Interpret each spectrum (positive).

{"spectrum": "S1", "precursor_mz": 219.1771, "mz": [101.061,106.944,109.101,110.104,151.110,159.050,201.173,219.174], "rel": [0.033,0.033,1.000,0.121,0.061,0.030,0.044,0.601], "label": ["","","C8H13+","","","","","C15H23O+ precursor"]}
Call: Ion formula probably C15H23O+. Possibly formed in the source. (p = 0.66). Eluted at 6.7 min.

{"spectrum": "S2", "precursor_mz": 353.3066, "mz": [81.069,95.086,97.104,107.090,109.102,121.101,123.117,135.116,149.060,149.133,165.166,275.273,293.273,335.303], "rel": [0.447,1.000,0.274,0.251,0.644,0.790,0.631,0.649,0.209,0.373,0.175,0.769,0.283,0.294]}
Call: Small ions: 109.102 C8H13+, 95.086 C7H11+, 81.069 C6H9+. Tentative formulas, best first: C22H41O3+, score 0.45. Eluted at 9.1 min.

{"spectrum": "S3", "precursor_mz": 427.3238, "mz": [109.101,123.118,163.147,219.174,245.155,285.187,303.195,313.214,325.220,339.235,357.242,409.309,425.342,427.320], "rel": [0.187,0.036,0.035,0.194,0.032,0.040,0.047,0.035,0.036,0.052,0.043,0.153,0.039,1.000], "label": ["C8H13+","","","C15H23O+","","","C19H27O3+","","","","C23H33O3+ (loss of C5H10)","C28H41O2+ (loss of H2O)","","C28H43O3+ precursor"]}
Call: Ion formula probably C28H43O3+. The call may need more than this one scan. (p = 0.65). Eluted at 5.9 min.

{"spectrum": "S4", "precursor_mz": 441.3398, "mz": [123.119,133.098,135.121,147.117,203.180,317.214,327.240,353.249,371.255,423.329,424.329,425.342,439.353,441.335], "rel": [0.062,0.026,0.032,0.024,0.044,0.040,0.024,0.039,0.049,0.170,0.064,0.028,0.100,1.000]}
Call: Ion formula probably C29H45O3+. Eluted at 5.4 min.

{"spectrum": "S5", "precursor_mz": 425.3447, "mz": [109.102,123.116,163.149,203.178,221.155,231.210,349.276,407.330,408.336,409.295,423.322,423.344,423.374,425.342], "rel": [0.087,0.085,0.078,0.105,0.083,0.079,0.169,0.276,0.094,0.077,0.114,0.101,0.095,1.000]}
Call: The ion is C29H45O2+. Eluted at 8.1 min.

{"spectrum": "S6", "precursor_mz": 443.2823, "mz": [109.101,110.104,121.103,149.132,187.146,203.175,219.174,220.178,409.347,411.326,423.329,425.343,427.356,441.338], "rel": [0.819,0.086,0.052,0.073,0.042,0.061,1.000,0.169,0.277,0.055,0.088,0.049,0.173,0.569], "label": ["C8H13+","","","","","","C15H23O+","","","","","","",""]}
Call: Ion formula probably C27H39O5+. (p = 0.85). Eluted at 6.6 min.

{"spectrum": "S7", "precursor_mz": 429.3393, "mz": [109.101,133.065,147.117,203.179,204.181,219.174,369.279,393.313,411.325,412.329,427.281,427.319,427.357,429.336], "rel": [0.539,0.167,0.205,1.000,0.219,0.416,0.176,0.492,0.865,0.312,0.189,0.582,0.451,0.868], "label": ["C8H13+","C9H9O+","","","","C15H23O+","C25H37O2+ (loss of C3H8O)","","C28H43O2+ (loss of H2O)","","","","","C28H45O3+ precursor"]}
Call: C28H45O3+; most likely C28H44O3 as [M+H]+. No structure assigned. (p = 0.84). Eluted at 7.2 min.

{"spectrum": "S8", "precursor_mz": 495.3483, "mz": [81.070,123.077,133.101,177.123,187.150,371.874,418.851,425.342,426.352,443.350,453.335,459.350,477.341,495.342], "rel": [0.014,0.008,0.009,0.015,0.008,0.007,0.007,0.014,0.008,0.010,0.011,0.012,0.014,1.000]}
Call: Ion formula probably C30H48NaO4+. Eluted at 6.7 min.

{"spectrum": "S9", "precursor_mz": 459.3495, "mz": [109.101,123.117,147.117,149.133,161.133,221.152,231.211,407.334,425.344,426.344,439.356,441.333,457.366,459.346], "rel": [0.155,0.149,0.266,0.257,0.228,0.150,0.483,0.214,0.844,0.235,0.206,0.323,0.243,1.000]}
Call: C29H47O4+; most likely C29H46O4 as [M+H]+. No structure assigned. Eluted at 8.2 min.

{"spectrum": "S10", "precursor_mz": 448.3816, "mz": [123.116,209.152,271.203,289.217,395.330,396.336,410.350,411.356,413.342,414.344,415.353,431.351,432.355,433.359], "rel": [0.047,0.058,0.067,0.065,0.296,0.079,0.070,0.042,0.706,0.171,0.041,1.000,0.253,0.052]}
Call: Losses from the precursor: NH3 to 431.351, H2O + NH3 to 413.342. Tentative formulas, best first: C28H50NO3+, score 0.91. Under C28H50NO3+: peaks explained: 431.351 C28H47O3+, 413.342 C28H45O2+, 395.330 C28H43O+, 289.217 C19H29O2+. Eluted at 6.5 min.

{"spectrum": "S11", "precursor_mz": 341.3073, "mz": [81.072,95.086,97.101,98.105,109.101,110.106,111.117,123.116,125.137,137.133,151.147,193.193,263.274,281.285], "rel": [0.408,0.683,1.000,0.220,0.737,0.168,0.260,0.713,0.270,0.387,0.141,0.197,0.262,0.246], "label": ["","C7H11+","C7H13+","","C8H13+","","C8H15+","","","C10H17+","","","C19H35+ (loss of C2H6O3)",""]}
Call: The ion is C21H41O3+. This scan alone may not settle the call. (p = 0.97). Eluted at 9.4 min.

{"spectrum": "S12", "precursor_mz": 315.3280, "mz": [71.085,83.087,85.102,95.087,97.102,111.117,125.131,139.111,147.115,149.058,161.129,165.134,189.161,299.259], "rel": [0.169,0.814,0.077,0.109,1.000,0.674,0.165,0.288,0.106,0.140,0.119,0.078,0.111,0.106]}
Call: Ion formula probably C20H43O2+. Eluted at 8.8 min.

{"spectrum": "S13", "precursor_mz": 425.2715, "mz": [95.085,107.085,109.101,110.103,133.065,147.117,149.134,163.149,203.179,207.099,219.174,220.177,409.348,423.325], "rel": [0.068,0.055,1.000,0.073,0.075,0.059,0.055,0.066,0.302,0.082,0.742,0.131,0.087,0.111], "label": ["C7H11+","C8H11+","C8H13+","","C9H9O+","","","","","","C15H23O+","","",""]}
Call: Ion formula probably C27H37O4+. (p = 0.59). Eluted at 6.9 min.

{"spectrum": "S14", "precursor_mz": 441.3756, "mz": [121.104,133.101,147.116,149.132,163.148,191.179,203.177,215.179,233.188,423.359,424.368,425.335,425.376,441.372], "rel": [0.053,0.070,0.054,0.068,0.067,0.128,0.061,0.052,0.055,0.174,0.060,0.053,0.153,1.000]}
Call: The ion is C30H49O2+. Eluted at 8.9 min.

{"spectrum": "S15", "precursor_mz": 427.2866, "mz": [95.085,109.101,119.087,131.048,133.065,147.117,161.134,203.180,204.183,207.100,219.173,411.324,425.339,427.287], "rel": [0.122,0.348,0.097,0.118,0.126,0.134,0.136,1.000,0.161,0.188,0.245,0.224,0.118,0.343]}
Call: Small ions: 109.101 C8H13+, 95.085 C7H11+. Eluted at 7.1 min.

{"spectrum": "S16", "precursor_mz": 441.3393, "mz": [109.102,121.103,123.117,165.129,201.164,203.178,219.175,220.176,353.247,423.325,423.356,425.335,439.353,441.335], "rel": [0.709,0.060,0.083,0.056,0.051,0.052,0.669,0.056,0.050,0.178,0.108,0.059,0.125,1.000], "label": ["C8H13+","","","","C15H21+","","C15H23O+","","C24H33O2+ (loss of C5H12O)","C29H43O2+ (loss of H2O)","","","","C29H45O3+ precursor"]}
Call: C29H45O3+; most likely C29H44O3 as [M+H]+. No structure assigned. (p = 0.76). Eluted at 6.6 min.

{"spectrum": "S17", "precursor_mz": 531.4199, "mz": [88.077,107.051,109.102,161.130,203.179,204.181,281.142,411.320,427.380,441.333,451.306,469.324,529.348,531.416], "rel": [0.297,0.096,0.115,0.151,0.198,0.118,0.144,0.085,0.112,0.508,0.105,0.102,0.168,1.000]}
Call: Small ions: 109.102 C8H13+. Eluted at 7.2 min.

{"spectrum": "S18", "precursor_mz": 343.1570, "mz": [105.035,163.075,164.079,326.018], "rel": [0.246,1.000,0.146,0.079], "label": ["","C10H11O2+","",""]}
Call: Ion formula probably C20H23O5+. This ion alone may not settle the call. (p = 0.69). Eluted at 4.3 min.

{"spectrum": "S19", "precursor_mz": 481.3322, "mz": [297.151,298.154,299.158,463.317,463.393,464.322,465.327,479.319,481.329], "rel": [0.036,0.204,0.054,0.628,0.040,0.308,0.078,0.123,1.000], "label": ["","C17H23NaO3+•","","C29H44NaO3+ (loss of H2O)","","","","","C29H46NaO4+ precursor"]}
Call: Ion formula probably C29H46NaO4+. This ion alone may not settle the call. (p = 0.79). Eluted at 6.0 min.

{"spectrum": "S20", "precursor_mz": 423.3289, "mz": [107.087,109.101,149.133,163.148,177.163,219.174,220.177,259.168,260.171,273.188,285.182,299.199,407.331,423.326], "rel": [0.076,0.685,0.092,0.350,0.152,0.558,0.048,0.224,0.062,0.135,0.048,0.076,0.063,1.000], "label": ["","C8H13+","","","C13H21+","C15H23O+","","","","","","C20H27O2+","","C29H43O2+ precursor"]}
Call: Ion formula probably C29H43O2+. (p = 0.81). Eluted at 6.8 min.
Chance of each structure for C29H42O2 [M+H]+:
CC(C)(C)C1=CC(=Cc2cc(C(C)(C)C)c(O)c(C(C)(C)C)c2)C=C(C(C)(C)C)C1=O, p=0.05
CC1(C)CCC2=C(C1)C1=CC(=O)C3C4(C)CCCC(C)(C)C4CCC3(C)C1(C)CC2=O (in silico), p=0.05
not listed, p=0.90

{"spectrum": "S21", "precursor_mz": 427.2876, "mz": [95.084,109.101,110.103,149.133,191.106,219.174,220.176,287.199,324.326,407.334,409.312,409.344,425.342], "rel": [0.032,0.852,0.092,0.087,0.052,1.000,0.164,0.039,0.032,0.042,0.035,0.051,0.300], "label": ["","C8H13+","","","C12H15O2+","C15H23O+","","","","","","",""]}
Call: Ion formula probably C27H39O4+. (p = 0.57). Eluted at 6.2 min.

{"spectrum": "S22", "precursor_mz": 313.2402, "mz": [99.044,127.039,127.060,128.041,145.047,183.100,201.111], "rel": [0.337,1.000,0.066,0.037,0.035,0.275,0.039], "label": ["C5H7O2+","C6H7O3+","","","","",""]}
Call: C18H33O4+; most likely C18H32O4 as [M+H]+. No structure assigned. This scan alone may not settle the call. (p = 0.89). Eluted at 9.5 min.

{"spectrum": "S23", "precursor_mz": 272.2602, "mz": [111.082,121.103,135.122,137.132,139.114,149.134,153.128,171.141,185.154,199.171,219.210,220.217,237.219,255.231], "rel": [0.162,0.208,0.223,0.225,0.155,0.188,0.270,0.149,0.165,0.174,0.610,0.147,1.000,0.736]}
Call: The ion is C16H34NO2+. This scan alone may not settle the call. Eluted at 9.0 min.

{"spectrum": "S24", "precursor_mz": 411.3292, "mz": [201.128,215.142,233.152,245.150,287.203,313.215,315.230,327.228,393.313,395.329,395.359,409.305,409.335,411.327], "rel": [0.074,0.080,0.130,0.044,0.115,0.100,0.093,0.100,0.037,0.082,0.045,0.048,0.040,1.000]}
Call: Ion formula probably C28H43O2+. Eluted at 5.2 min.

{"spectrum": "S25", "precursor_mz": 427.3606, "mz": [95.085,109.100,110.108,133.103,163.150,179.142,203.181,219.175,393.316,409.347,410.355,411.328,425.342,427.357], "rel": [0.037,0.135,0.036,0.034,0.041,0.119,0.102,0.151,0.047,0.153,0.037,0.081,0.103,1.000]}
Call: Ion formula probably C29H47O2+. The call may need more than this one scan. Eluted at 6.6 min.

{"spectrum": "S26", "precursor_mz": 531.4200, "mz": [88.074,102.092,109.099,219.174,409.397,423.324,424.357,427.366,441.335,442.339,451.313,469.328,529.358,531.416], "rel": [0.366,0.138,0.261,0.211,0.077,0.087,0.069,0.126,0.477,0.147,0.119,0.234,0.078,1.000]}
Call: Ion formula probably C32H55N2O4+. This ion alone may not settle the call. Eluted at 6.6 min.

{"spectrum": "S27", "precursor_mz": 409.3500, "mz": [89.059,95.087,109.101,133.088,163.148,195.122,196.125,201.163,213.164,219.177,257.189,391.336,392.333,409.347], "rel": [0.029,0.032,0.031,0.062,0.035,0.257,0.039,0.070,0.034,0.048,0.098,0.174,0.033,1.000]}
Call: Ion formula probably C29H45O+. Eluted at 8.7 min.

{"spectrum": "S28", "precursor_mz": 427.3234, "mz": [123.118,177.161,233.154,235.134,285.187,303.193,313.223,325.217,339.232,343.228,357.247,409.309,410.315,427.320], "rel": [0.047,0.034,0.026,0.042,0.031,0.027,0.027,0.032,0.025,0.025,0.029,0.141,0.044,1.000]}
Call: The ion is C28H43O3+. This scan alone may not settle the call. Eluted at 4.4 min.

{"spectrum": "S29", "precursor_mz": 409.2768, "mz": [81.070,97.064,107.085,109.102,110.103,145.063,145.102,147.118,149.134,173.095,191.108,203.179,219.173,220.177], "rel": [0.033,0.049,0.031,1.000,0.081,0.054,0.077,0.055,0.037,0.197,0.087,0.439,0.861,0.159], "label": ["","C6H9O+","","C8H13+","","","C11H13+","","","C12H13O+","","","C15H23O+",""]}
Call: Ion formula probably C27H37O3+. (p = 0.70). Eluted at 6.4 min.

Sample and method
Organism: Euphorbia hyssopifolia
Instrument: Maxis II q-TOF
Preparation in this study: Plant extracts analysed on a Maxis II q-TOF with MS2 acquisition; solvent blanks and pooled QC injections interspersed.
Material: stem
Project: Various plant parts
